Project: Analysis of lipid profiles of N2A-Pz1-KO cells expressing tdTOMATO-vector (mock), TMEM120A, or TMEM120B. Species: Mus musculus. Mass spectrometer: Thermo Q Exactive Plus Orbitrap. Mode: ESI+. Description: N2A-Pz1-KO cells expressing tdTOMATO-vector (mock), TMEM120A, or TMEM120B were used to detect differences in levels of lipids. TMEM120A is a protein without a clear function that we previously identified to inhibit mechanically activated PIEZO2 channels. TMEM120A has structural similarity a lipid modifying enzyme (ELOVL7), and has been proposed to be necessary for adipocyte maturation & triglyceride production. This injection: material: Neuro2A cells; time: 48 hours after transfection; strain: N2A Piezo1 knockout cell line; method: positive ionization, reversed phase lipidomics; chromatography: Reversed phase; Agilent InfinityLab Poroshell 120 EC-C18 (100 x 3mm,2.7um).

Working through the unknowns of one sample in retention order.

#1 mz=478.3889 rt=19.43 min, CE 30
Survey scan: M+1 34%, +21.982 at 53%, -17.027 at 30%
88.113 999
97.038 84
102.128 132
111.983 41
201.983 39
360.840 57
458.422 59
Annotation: Best ion formula, uncertain: C29H52NO4+.
Peaks: m/z 88.113 C5H14N+; m/z 102.128 C6H16N+

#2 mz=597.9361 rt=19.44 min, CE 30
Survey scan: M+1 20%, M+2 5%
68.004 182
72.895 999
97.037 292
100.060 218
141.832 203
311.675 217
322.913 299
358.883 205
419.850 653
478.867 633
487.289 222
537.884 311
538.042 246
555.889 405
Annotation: Likely inorganic or metal-containing ion.

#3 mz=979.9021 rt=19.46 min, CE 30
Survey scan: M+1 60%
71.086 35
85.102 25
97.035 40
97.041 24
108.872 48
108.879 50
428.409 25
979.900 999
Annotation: Ion formula C63H120NaO5+; adduct and structure open. Another ion of the same compound would help confirm this.
